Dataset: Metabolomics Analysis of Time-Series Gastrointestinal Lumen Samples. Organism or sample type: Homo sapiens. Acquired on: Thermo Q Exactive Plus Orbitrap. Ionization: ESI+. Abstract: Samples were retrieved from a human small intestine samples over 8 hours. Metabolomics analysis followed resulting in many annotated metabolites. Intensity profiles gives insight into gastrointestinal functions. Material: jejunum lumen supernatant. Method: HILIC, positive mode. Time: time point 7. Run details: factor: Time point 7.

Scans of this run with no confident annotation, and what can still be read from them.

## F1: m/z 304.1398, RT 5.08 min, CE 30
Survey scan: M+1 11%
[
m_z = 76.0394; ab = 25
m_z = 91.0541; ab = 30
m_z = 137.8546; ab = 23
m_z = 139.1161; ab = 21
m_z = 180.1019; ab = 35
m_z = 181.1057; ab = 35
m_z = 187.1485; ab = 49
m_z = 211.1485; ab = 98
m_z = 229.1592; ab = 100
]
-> Low-mass fragments fit 91.0541 C7H7+, 76.0394 C2H6NO2+. Possible markers: 91.0541 (benzyl or tropylium).

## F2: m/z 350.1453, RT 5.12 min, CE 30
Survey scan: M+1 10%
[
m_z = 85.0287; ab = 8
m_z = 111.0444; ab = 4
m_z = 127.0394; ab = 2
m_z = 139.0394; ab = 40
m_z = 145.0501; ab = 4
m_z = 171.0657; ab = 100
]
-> Tentatively COc1ccc(O)c(OC2OC(CO)C(O)C(O)C2O)c1OC or a related isomer (C14H20O9, [M+NH4]+). Class: Organooxygen compounds. (p = 0.51).
Peaks:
171.0657 C8H11O4+
139.0394 C7H7O3+
85.0287 C4H5O2+
Structure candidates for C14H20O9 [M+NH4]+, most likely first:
23% Koaburaside, COc1cc(OC2OC(CO)C(O)C(O)C2O)cc(OC)c1O
10% Leonuriside A, COc1cc(O)cc(OC)c1OC1OC(CO)C(O)C(O)C1O
5% COc1ccc(O)c(OC2OC(CO)C(O)C(O)C2O)c1OC
62% something else

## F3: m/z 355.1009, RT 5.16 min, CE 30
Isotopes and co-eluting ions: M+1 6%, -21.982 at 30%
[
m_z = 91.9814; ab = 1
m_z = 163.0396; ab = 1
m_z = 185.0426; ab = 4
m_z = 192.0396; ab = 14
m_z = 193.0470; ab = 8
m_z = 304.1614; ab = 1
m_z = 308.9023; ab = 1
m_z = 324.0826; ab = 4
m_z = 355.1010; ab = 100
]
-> Tentatively Leonuriside A, COc1cc(O)cc(OC)c1OC1OC(CO)C(O)C(O)C1O or a related isomer (C14H20O9, [M+Na]+). Class: Organooxygen compounds. (p = 0.52).
Peaks:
355.1010 C14H20NaO9+ (precursor)
324.0826 C13H17NaO8+•
193.0470 C8H10NaO4+
192.0396 C8H9NaO4+•
185.0426 C6H10NaO5+
163.0396 C9H7O3+
Structure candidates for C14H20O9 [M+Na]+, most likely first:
32% Leonuriside A, COc1cc(O)cc(OC)c1OC1OC(CO)C(O)C(O)C1O
16% Koaburaside, COc1cc(OC2OC(CO)C(O)C(O)C2O)cc(OC)c1O
52% something else

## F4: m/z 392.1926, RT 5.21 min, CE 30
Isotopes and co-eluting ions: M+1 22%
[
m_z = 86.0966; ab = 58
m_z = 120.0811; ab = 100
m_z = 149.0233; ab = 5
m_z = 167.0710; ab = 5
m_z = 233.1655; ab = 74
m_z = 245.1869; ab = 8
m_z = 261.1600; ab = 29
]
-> Tentative composition C17H30NO9+. This spectrum alone may not be enough to confirm it. (p = 0.55).
Peaks:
167.0710 C9H11O3+
149.0233 C8H5O3+

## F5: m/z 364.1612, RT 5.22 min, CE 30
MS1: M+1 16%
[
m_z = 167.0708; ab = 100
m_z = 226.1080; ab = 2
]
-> The ion is C15H26NO9+. (p = 0.95).
Peaks:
167.0708 C9H11O3+

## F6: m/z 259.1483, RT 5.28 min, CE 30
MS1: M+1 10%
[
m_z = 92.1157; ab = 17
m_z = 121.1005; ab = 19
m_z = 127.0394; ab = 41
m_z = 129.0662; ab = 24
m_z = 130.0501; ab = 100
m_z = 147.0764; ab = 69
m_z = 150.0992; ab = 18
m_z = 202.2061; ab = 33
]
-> Low-mass fragments fit 129.0662 C5H9N2O2+.

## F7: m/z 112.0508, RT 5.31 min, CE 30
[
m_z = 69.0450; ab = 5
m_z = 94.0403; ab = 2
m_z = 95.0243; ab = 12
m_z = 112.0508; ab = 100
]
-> Likely Cytosine, N=c1ccnc(O)[nH]1 or a close isomer (C4H5N3O, [M+H]+). Class: Diazines. (p = 0.74).
Peaks:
112.0508 C4H6N3O+ (precursor)
95.0243 C4H3N2O+ loss of NH3
94.0403 C4H4N3+ loss of H2O
69.0450 C3H5N2+ loss of HNCO
Structure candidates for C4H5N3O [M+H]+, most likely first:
45% Cytosine, N=c1ccnc(O)[nH]1
55% something else

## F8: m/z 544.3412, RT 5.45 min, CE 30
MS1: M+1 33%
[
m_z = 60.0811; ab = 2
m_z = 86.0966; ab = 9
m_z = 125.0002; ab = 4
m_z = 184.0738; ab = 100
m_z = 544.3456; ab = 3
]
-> Tentatively the lipid LPC 20:4 (C28H50NO7P, [M+H]+). (p = 0.53).
Peaks:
544.3456 C28H51NO7P+ (precursor)
184.0738 C5H15NO4P+
86.0966 C5H12N+

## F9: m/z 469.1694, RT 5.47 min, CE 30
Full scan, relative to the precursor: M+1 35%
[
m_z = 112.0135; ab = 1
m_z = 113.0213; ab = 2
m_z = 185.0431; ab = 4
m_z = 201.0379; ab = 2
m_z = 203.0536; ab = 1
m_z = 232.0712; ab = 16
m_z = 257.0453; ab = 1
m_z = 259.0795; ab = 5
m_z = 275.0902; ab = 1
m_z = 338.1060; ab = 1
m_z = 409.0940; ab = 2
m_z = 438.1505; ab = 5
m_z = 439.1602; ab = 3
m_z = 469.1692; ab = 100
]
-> Tentatively COc1cc(C=CCO)cc(OC)c1OC(CO)COC1OC(CO)C(O)C(O)C1O or a related isomer (C20H30O11, [M+Na]+). Class: Organooxygen compounds. (p = 0.64).
Peaks:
469.1692 C20H30NaO11+ (precursor)
438.1505 C19H27NaO10+•
275.0902 C13H16NaO5+
259.0795 C9H16NaO7+
232.0712 C11H13NaO4+•
203.0536 C6H12NaO6+
201.0379 C6H10NaO6+
185.0431 C6H10NaO5+
113.0213 C3H6NaO3+
Structure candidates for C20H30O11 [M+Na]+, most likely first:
64% COc1cc(C=CCO)cc(OC)c1OC(CO)COC1OC(CO)C(O)C(O)C1O
36% something else

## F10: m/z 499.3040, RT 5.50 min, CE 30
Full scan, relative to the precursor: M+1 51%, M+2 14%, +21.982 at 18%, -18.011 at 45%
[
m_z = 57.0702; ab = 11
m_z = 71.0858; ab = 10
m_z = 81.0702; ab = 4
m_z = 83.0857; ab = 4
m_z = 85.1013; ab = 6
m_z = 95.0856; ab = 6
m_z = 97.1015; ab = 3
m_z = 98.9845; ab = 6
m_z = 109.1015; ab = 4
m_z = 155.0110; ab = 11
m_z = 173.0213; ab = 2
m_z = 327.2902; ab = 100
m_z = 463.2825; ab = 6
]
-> Tentatively the lipid LPG 17:0 (C23H47O9P, [M+H]+). (p = 0.66).
Peaks:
463.2825 C23H44O7P+ loss of 2 H2O
327.2902 C20H39O3+
155.0110 C3H8O5P+
98.9845 H4O4P+
95.0856 C7H11+
85.1013 C6H13+
81.0702 C6H9+
71.0858 C5H11+
57.0702 C4H9+

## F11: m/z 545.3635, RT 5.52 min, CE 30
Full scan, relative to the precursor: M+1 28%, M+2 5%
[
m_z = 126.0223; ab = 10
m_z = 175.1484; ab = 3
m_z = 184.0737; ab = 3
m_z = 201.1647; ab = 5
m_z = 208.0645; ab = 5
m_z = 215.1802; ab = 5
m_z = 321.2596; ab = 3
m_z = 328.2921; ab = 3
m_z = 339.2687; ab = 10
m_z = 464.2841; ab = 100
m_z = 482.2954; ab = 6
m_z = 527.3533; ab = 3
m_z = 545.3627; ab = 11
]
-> Tentatively CCOC1CCC2(C)C(C1)CC(O)C1C2CCC2(C)C(C(C)CCC(=O)NCCS(=O)(=O)O)CCC12 or a related isomer (C28H49NO6S, [M+NH4]+). Class: Steroids and steroid derivatives. (p = 0.51).
Peaks:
545.3627 C28H53N2O6S+ (precursor)
482.2954 C26H44NO5S+ loss of C2H9NO
464.2841 C26H42NO4S+ loss of C2H11NO2
215.1802 C16H23+
208.0645 C7H14NO4S+
201.1647 C15H21+
126.0223 C2H8NO3S+
Structure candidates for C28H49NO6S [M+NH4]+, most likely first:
38% CCOC1CCC2(C)C(C1)CC(O)C1C2CCC2(C)C(C(C)CCC(=O)NCCS(=O)(=O)O)CCC12
25% CCOC1CC2CC(O)CCC2(C)C2CCC3(C)C(C(C)CCC(=O)NCCS(=O)(=O)O)CCC3C12
8% COC1CCC2(C)C(C1)CC(OC)C1C2CCC2(C)C(C(C)CCC(=O)NCCS(=O)(=O)O)CCC12
29% something else

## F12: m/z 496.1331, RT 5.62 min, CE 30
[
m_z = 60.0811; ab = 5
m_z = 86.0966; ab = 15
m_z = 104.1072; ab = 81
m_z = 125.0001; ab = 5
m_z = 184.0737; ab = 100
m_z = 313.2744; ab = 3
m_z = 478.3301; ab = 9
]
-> Low-mass fragments fit 104.1072 C5H14NO+, 86.0966 C5H12N+, 60.0811 C3H10N+. Possible markers: 104.1072 (choline). The spectrum may be mixed.

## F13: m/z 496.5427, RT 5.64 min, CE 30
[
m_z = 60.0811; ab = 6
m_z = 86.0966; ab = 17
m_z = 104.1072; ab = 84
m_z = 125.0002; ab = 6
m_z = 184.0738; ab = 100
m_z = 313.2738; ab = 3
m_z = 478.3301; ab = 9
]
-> Low-mass fragments fit 104.1072 C5H14NO+, 86.0966 C5H12N+, 60.0811 C3H10N+. Possible markers: 104.1072 (choline). The spectrum may be mixed.

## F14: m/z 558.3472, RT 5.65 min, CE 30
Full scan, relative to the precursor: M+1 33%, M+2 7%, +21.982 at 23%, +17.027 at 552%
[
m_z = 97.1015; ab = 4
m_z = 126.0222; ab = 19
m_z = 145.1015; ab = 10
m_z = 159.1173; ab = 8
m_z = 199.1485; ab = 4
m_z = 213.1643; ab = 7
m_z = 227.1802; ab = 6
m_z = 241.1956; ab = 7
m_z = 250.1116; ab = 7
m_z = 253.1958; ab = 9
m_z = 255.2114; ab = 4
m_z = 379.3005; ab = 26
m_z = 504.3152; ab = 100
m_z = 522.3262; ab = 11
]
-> Tentatively CC(CCCC(C)C1CCC2C3C(O)CC4CC(O)CCC4(C)C3CC(O)C12C)C(=O)NCCS(=O)(=O)O or a related isomer (C29H51NO7S, [M+H]+). Class: Steroids and steroid derivatives. (p = 0.51).
Peaks:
522.3262 C29H48NO5S+ loss of 2 H2O
504.3152 C29H46NO4S+ loss of 3 H2O
379.3005 C27H39O+
255.2114 C19H27+
253.1958 C19H25+
250.1116 C10H20NO4S+
241.1956 C18H25+
227.1802 C17H23+
213.1643 C16H21+
199.1485 C15H19+
159.1173 C12H15+
145.1015 C11H13+
126.0222 C2H8NO3S+
Structure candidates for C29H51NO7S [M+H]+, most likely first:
40% CC(CCCC(C)C1CCC2C3C(O)CC4CC(O)CCC4(C)C3CC(O)C12C)C(=O)NCCS(=O)(=O)O
6% CC(CCCC(C)C1CCC2C3C(O)CC4CC(O)CC(O)C4(C)C3CCC12C)C(=O)NCCS(=O)(=O)O
54% something else

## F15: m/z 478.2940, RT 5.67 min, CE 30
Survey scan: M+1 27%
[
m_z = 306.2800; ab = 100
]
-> Tentative composition C23H45NO7P+. Class: Glycerophospholipids. (p = 0.80).
Peaks:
306.2800 C20H36NO+
Structure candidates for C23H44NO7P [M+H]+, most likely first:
17% GP-NAE 18:2, CCCCCC=CCC=CCCCCCCCC(=O)NCCOP(=O)(O)OCC(O)CO
83% something else
